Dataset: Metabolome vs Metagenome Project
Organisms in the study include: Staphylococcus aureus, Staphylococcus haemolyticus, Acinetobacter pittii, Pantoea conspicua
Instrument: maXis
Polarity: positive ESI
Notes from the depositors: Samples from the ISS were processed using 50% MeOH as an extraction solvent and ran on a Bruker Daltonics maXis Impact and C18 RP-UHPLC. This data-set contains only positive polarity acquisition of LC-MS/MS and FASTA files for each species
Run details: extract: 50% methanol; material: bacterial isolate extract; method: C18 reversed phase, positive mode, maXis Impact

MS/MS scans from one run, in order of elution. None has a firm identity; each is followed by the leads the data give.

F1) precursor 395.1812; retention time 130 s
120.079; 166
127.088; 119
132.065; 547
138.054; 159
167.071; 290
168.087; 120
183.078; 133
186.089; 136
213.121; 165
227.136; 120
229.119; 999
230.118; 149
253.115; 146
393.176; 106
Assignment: Small ions: 167.071 C9H11O3+, 132.065 C5H10NO3+.

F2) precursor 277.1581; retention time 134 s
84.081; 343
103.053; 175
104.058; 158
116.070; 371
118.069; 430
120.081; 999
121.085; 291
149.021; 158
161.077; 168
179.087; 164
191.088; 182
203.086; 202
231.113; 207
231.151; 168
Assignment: Ranked ion formulas (unconfirmed): C12H25N2O3S+ (score 0.82, explains 58%). Top candidate: [M+H]+ of C12H24N2O3S. Mass differences fit CH2O2 to 231.151. Small ions: 116.070 C5H10NO2+, 84.081 C5H10N+. Often a marker: 84.081 (lysine or pipecolate immonium); isomers are possible.

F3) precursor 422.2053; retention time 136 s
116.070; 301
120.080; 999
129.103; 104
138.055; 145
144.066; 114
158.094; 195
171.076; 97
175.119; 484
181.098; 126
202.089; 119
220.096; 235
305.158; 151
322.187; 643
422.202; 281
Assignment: Small ions: 171.076 C7H11N2O3+, 129.103 C6H13N2O+, 120.080 C8H10N+, 116.070 C5H10NO2+. Often a marker: 120.080 (phenylalanine immonium); isomers are possible.

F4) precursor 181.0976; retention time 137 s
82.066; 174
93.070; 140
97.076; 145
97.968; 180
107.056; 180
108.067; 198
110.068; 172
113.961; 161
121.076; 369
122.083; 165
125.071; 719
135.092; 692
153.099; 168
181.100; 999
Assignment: Ranked ion formulas (unconfirmed): C9H13N2O2+ (score 0.70, explains 60%). Top candidate: [M+H]+ of C9H12N2O2. Under C9H13N2O2+: main product ions: 135.092 C8H11N2+, 125.071 C6H9N2O+, 121.076 C7H9N2+. Mass differences fit CH2O2 to 135.092, C2H4O2 to 121.076.

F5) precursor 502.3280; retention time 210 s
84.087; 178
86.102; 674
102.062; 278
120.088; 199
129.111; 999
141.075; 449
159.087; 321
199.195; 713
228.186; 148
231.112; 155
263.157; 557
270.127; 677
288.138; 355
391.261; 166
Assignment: Ion formula probably C28H44N3O5+.

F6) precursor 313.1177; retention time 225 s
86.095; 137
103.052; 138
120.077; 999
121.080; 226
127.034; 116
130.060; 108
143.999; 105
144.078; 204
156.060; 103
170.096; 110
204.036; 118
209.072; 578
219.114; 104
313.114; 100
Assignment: Small ions: 170.096 C12H12N+.

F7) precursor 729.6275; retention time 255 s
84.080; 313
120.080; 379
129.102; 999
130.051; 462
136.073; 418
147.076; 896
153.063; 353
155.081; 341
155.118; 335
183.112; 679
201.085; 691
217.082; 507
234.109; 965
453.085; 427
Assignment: Small ions: 155.118 C8H15N2O+, 147.076 C5H11N2O3+.

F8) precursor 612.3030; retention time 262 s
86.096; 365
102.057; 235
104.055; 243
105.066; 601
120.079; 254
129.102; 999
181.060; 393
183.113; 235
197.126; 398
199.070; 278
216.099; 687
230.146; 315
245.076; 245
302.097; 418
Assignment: Small ions: 86.096 C5H12N+. Often a marker: 86.096 (leucine or isoleucine immonium); isomers are possible.
